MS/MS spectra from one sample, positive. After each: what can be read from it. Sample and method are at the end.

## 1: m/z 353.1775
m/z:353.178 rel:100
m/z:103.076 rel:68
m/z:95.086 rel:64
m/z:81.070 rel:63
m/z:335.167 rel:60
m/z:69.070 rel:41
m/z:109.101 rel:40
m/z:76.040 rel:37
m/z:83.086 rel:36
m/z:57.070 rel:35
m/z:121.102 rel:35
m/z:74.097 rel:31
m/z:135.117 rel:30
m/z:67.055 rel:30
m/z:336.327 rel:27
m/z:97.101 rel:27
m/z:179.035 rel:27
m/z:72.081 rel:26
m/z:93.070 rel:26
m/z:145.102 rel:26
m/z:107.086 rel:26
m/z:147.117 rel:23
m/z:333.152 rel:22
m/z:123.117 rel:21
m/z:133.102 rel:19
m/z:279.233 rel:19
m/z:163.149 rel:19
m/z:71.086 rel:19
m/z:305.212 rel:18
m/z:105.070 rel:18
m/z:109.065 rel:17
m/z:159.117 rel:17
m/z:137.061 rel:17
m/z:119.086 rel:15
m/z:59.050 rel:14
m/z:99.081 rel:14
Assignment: Neutral losses: H2O to 335.167. Fragments with one fitting formula: 163.149 C12H19+, 159.117 C12H15+, 147.117 C11H15+, 145.102 C11H13+, 135.117 C10H15+, 133.102 C10H13+, 123.117 C9H15+, 121.102 C9H13+, 119.086 C9H11+, 109.101 C8H13+, 109.065 C7H9O+, 107.086 C8H11+, 105.070 C8H9+, 103.076 C5H11O2+, 99.081 C6H11O+, 97.101 C7H13+, 95.086 C7H11+, 93.070 C7H9+, 83.086 C6H11+, 81.070 C6H9+, 76.040 C2H6NO2+, 74.097 C4H12N+, 72.081 C4H10N+, 71.086 C5H11+, 69.070 C5H9+, 67.055 C5H7+, 59.050 C3H7O+, 57.070 C4H9+. Eluted at 314 s.

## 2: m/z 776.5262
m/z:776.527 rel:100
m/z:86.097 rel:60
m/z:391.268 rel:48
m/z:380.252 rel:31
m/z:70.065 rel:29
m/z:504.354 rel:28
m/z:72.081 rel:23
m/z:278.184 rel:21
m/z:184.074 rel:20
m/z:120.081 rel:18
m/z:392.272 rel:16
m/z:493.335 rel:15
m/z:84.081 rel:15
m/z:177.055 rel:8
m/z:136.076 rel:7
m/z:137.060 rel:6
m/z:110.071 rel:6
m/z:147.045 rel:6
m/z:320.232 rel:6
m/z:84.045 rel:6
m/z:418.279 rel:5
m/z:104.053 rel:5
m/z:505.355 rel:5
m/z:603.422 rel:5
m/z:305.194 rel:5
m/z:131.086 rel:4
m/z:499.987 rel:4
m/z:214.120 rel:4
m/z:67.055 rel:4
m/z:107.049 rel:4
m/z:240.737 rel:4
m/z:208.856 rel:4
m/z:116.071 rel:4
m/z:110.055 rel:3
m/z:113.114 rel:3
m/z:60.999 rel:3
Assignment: Fragments with one fitting formula: 137.060 C8H9O2+, 136.076 C8H10NO+, 131.086 C10H11+, 120.081 C8H10N+, 116.071 C5H10NO2+, 110.071 C5H8N3+, 107.049 C7H7O+, 86.097 C5H12N+, 84.081 C5H10N+, 84.045 C4H6NO+, 72.081 C4H10N+, 70.065 C4H8N+, 67.055 C5H7+. Often a marker: 120.081 (phenylalanine immonium), 84.081 (lysine or pipecolate immonium), 70.065 (proline immonium); isomers are possible. Eluted at 240 s.

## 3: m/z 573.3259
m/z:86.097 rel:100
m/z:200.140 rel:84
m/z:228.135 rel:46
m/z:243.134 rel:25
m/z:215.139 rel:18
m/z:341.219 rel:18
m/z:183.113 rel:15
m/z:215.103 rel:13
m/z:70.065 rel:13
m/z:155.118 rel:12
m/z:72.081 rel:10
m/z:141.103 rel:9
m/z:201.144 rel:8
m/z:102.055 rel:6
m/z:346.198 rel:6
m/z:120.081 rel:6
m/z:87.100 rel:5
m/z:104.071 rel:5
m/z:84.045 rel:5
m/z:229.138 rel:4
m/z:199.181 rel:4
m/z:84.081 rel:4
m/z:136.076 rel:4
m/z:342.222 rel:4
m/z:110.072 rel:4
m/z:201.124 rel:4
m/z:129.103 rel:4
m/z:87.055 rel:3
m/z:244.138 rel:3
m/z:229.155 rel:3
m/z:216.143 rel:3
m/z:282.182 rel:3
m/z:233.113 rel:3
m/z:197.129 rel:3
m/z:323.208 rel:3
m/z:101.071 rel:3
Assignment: Best ion formula, uncertain: C25H45N6O9+. Confidence 0.77. Eluted at 149 s.
Peak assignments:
70.065 = C4H8N+
72.081 = C4H10N+
84.045 = C4H6NO+
84.081 = C5H10N+
86.097 = C5H12N+
102.055 = C4H8NO2+
104.071 = C4H10NO2+
120.081 = C8H10N+
136.076 = C8H10NO+
141.103 = C7H13N2O+
155.118 = C8H15N2O+
183.113 = C9H15N2O2+
199.181 = C11H23N2O+
200.140 = C9H18N3O2+
215.103 = C9H15N2O4+
215.139 = C10H19N2O3+
228.135 = C10H18N3O3+
243.134 = C11H19N2O4+
346.198 = C15H28N3O6+

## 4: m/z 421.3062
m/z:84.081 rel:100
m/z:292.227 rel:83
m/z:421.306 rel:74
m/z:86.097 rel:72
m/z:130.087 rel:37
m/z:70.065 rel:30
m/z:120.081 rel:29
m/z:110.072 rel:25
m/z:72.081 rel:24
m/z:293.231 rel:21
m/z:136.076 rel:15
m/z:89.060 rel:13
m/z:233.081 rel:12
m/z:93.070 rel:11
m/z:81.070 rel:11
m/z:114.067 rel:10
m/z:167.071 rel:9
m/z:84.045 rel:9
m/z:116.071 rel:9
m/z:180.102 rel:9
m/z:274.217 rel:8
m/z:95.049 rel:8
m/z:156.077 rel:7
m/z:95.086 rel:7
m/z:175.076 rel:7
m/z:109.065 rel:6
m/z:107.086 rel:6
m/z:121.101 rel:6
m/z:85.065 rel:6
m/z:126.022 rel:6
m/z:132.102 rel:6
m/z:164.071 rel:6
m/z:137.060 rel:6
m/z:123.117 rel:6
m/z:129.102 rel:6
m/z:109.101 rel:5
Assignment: Tentative formulas, best first: C24H41N2O4+ 0.72. The first would be C24H40N2O4 as [M+H]+. Under C24H41N2O4+: fragments: 292.227 C18H30NO2+, 274.217 C18H28NO+, 180.102 C10H14NO2+, 175.076 C11H11O2+, 167.071 C9H11O3+, 164.071 C9H10NO2+, 137.060 C8H9O2+, 136.076 C8H10NO+, 132.102 C6H14NO2+, 130.087 C6H12NO2+, 129.102 C6H13N2O+, 123.117 C9H15+, 121.101 C9H13+, 120.081 C8H10N+, 116.071 C5H10NO2+, 109.101 C8H13+, 109.065 C7H9O+, 107.086 C8H11+, 95.086 C7H11+, 95.049 C6H7O+, 93.070 C7H9+, 86.097 C5H12N+, 85.065 C5H9O+, 84.081 C5H10N+, 84.045 C4H6NO+, 81.070 C6H9+, 72.081 C4H10N+, 70.065 C4H8N+. Eluted at 162 s.

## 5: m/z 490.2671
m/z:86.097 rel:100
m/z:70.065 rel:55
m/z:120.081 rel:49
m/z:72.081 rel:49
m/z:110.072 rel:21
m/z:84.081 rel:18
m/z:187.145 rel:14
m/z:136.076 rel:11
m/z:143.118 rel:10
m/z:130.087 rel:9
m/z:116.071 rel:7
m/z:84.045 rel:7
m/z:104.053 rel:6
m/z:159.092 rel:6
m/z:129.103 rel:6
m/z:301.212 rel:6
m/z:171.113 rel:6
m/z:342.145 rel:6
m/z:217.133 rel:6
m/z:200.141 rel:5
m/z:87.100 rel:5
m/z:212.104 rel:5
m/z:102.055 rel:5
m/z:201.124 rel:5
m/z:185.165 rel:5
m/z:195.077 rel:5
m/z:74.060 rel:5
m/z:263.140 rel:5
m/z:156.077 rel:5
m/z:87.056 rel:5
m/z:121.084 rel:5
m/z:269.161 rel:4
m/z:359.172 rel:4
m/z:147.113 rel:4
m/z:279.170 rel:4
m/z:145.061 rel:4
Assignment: Ion C24H36N5O6+, likely [M+H]+ of C24H35N5O6; structure open. A better scan would help confirm this. Confidence 0.87. Eluted at 157 s.
Peak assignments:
70.065 = C4H8N+
72.081 = C4H10N+
74.060 = C3H8NO+
84.045 = C4H6NO+
84.081 = C5H10N+
86.097 = C5H12N+
87.056 = C3H7N2O+
102.055 = C4H8NO2+
110.072 = C5H8N3+
116.071 = C5H10NO2+
120.081 = C8H10N+
129.103 = C6H13N2O+
130.087 = C6H12NO2+
136.076 = C8H10NO+
143.118 = C7H15N2O+
145.061 = C5H9N2O3+
147.113 = C6H15N2O2+
156.077 = C6H10N3O2+
159.092 = C10H11N2+
171.113 = C8H15N2O2+
185.165 = C10H21N2O+
187.145 = C9H19N2O2+
195.077 = C9H11N2O3+
200.141 = C9H18N3O2+
201.124 = C9H17N2O3+
212.104 = C9H14N3O3+
217.133 = C13H17N2O+
263.140 = C14H19N2O3+
269.161 = C12H21N4O3+
279.170 = C15H23N2O3+
301.212 = C15H29N2O4+ loss of C9H7N3O2
342.145 = C18H20N3O4+ loss of C6H16N2O2
359.172 = C18H23N4O4+ loss of C6H13NO2
Chance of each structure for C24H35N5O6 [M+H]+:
CC(C)CC(NC(=O)C(Cc1ccccc1)NC(=O)C1CCCN1C(=O)C(N)CC(N)=O)C(=O)O (in silico) (0.06)
CCC(C)C(NC(=O)C(Cc1ccccc1)NC(=O)C1CCCN1C(=O)C(N)CC(N)=O)C(=O)O (in silico) (0.05)
not listed (0.89)

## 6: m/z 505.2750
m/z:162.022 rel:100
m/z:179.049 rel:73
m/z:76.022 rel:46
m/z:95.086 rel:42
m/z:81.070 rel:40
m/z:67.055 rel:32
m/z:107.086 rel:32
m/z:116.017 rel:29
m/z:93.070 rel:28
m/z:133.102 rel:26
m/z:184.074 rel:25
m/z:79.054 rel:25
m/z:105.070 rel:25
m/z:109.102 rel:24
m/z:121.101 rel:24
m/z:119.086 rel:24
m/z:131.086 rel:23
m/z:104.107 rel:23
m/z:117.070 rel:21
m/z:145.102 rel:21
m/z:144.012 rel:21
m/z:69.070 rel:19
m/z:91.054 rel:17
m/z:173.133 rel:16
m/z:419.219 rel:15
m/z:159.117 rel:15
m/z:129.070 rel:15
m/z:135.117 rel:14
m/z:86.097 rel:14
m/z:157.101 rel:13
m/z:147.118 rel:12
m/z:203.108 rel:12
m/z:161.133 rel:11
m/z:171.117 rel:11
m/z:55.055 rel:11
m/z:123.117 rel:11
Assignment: Best ion formula, uncertain: C27H41N2O5S+. Confidence 0.64. Eluted at 292 s.
Peak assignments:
55.055 = C4H7+
67.055 = C5H7+
69.070 = C5H9+
76.022 = C2H6NS+
79.054 = C6H7+
81.070 = C6H9+
86.097 = C5H12N+
91.054 = C7H7+
93.070 = C7H9+
95.086 = C7H11+
104.107 = C5H14NO+
105.070 = C8H9+
107.086 = C8H11+
109.102 = C8H13+
116.017 = C4H6NOS+
117.070 = C9H9+
119.086 = C9H11+
121.101 = C9H13+
123.117 = C9H15+
129.070 = C10H9+
131.086 = C10H11+
133.102 = C10H13+
135.117 = C10H15+
144.012 = C5H6NO2S+
145.102 = C11H13+
147.118 = C11H15+
157.101 = C12H13+
159.117 = C12H15+
161.133 = C12H17+
162.022 = C5H8NO3S+
171.117 = C13H15+
173.133 = C13H17+
184.074 = C9H12O4+•
203.108 = C13H15O2+

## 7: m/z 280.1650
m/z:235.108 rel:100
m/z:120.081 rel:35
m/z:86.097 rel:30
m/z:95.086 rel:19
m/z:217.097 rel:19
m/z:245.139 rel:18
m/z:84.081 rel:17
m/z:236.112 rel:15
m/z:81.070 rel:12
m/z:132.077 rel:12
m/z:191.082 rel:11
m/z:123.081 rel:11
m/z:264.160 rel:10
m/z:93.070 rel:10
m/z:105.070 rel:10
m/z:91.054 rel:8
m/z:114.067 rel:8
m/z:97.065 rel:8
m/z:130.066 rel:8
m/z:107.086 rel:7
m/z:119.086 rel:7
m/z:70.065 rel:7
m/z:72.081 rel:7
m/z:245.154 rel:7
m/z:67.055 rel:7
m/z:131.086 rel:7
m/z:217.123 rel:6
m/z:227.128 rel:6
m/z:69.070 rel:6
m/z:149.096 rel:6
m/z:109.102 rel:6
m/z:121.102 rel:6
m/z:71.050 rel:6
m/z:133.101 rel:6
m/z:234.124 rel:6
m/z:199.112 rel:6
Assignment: Best ion formula, uncertain: C14H22N3O3+. Confidence 0.66. Eluted at 144 s.
Peak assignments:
67.055 = C5H7+
69.070 = C5H9+
70.065 = C4H8N+
71.050 = C4H7O+
72.081 = C4H10N+
81.070 = C6H9+ loss of C8H13N3O3
84.081 = C5H10N+ loss of C9H12N2O3
86.097 = C5H12N+ loss of C9H10N2O3
91.054 = C7H7+ loss of C7H15N3O3
93.070 = C7H9+ loss of C7H13N3O3
95.086 = C7H11+ loss of C7H11N3O3
97.065 = C6H9O+ loss of C8H13N3O2
105.070 = C8H9+ loss of C6H13N3O3
107.086 = C8H11+ loss of C6H11N3O3
109.102 = C8H13+ loss of C6H9N3O3
114.067 = C4H8N3O+ loss of C10H14O2
119.086 = C9H11+ loss of C5H11N3O3
120.081 = C8H10N+ loss of C6H12N2O3
121.102 = C9H13+ loss of C5H9N3O3
123.081 = C8H11O+ loss of C6H11N3O2
130.066 = C9H8N+ loss of C5H14N2O3
131.086 = C10H11+ loss of C4H11N3O3
132.077 = C4H10N3O2+ loss of C10H12O
133.101 = C10H13+ loss of C4H9N3O3
149.096 = C10H13O+ loss of C4H9N3O2
191.082 = C10H11N2O2+ loss of C4H11NO
217.097 = C12H13N2O2+ loss of C2H9NO
234.124 = C12H16N3O2+ loss of C2H6O
235.108 = C12H15N2O3+ loss of C2H7N

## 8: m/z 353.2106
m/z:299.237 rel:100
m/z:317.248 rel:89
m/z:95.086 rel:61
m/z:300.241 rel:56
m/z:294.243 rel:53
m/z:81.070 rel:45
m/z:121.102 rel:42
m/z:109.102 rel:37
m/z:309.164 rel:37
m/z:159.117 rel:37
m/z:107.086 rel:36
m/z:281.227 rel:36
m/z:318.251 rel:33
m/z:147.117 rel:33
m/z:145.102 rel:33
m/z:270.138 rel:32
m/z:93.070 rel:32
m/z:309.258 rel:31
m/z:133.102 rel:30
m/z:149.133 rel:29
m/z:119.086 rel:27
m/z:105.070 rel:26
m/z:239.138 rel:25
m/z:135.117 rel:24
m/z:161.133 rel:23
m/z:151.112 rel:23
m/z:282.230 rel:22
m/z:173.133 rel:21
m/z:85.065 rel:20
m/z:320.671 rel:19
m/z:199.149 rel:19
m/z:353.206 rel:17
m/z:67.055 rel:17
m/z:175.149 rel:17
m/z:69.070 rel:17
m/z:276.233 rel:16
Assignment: Fragments with one fitting formula: 173.133 C13H17+, 161.133 C12H17+, 159.117 C12H15+, 151.112 C10H15O+, 149.133 C11H17+, 147.117 C11H15+, 145.102 C11H13+, 135.117 C10H15+, 133.102 C10H13+, 121.102 C9H13+, 119.086 C9H11+, 109.102 C8H13+, 107.086 C8H11+, 105.070 C8H9+, 95.086 C7H11+, 93.070 C7H9+, 85.065 C5H9O+, 81.070 C6H9+, 69.070 C5H9+, 67.055 C5H7+. Eluted at 279 s.

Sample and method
Sample origin: Mus musculus
Mass spectrometer: Q-Exactive
Run details: genotype: Apoe knockout; material: feces
Data set: ApoEKO IHC mousegut
